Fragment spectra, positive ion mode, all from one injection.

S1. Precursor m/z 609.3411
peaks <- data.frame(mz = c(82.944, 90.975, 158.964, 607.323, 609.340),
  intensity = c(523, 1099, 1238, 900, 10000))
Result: Best ion formula, uncertain: C34H50NaO8+. Another ion of the same compound would help confirm this. Elutes at 11.5 min.

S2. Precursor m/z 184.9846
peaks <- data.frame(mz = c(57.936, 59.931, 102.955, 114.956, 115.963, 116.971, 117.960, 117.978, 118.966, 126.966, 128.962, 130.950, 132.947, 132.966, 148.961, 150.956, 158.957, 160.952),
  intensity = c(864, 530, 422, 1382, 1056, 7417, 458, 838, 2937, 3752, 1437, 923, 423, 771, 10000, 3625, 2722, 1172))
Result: Likely inorganic or metal-containing ion. Confidence 0.80. Elutes at 12.2 min.

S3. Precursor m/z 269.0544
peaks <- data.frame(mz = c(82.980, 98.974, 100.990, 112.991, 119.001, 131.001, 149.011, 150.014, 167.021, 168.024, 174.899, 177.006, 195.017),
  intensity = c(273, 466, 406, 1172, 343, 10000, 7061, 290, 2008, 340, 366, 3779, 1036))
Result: Likely metal adduct ion. Confidence 0.70. Elutes at 12.4 min.

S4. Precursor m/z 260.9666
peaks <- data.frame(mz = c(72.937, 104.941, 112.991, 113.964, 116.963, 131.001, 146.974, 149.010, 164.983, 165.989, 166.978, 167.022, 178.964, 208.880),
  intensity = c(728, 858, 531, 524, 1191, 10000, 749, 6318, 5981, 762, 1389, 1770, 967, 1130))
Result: Likely inorganic or metal-containing ion. Confidence 0.80. Elutes at 12.5 min.

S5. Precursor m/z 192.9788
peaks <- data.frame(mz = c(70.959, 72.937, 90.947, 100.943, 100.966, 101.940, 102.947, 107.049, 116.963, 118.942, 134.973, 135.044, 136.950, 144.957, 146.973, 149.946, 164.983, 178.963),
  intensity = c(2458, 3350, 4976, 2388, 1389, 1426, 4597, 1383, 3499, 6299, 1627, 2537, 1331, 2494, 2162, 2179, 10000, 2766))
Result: Likely inorganic or metal-containing ion. Confidence 0.80. Elutes at 12.3 min.

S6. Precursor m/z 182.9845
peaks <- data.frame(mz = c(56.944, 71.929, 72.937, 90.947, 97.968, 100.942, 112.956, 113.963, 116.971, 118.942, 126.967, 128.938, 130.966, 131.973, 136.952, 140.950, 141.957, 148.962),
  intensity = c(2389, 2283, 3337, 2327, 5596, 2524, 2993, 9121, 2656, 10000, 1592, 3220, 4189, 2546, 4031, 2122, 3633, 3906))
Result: Likely inorganic or metal-containing ion. Confidence 0.80. Elutes at 12.3 min.

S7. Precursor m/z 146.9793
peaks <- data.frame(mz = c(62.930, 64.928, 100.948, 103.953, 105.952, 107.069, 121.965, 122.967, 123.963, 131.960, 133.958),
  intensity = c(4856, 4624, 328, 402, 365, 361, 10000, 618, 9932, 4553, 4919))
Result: Likely inorganic or metal-containing ion. Confidence 0.80. Elutes at 12.2 min.

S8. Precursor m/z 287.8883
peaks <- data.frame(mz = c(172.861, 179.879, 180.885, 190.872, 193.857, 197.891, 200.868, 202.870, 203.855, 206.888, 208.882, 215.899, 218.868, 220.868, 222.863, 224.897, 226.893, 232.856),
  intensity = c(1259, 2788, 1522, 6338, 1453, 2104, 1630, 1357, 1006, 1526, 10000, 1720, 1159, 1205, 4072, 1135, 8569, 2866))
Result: Likely inorganic or metal-containing ion. Confidence 0.80. Elutes at 12.3 min.

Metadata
Sample origin: Mus musculus
Instrument: maXis
Study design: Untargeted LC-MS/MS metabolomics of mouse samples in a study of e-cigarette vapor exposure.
Extract: methanol
Method: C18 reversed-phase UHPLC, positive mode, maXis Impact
Dataset: SEED - - E-cig
MassIVE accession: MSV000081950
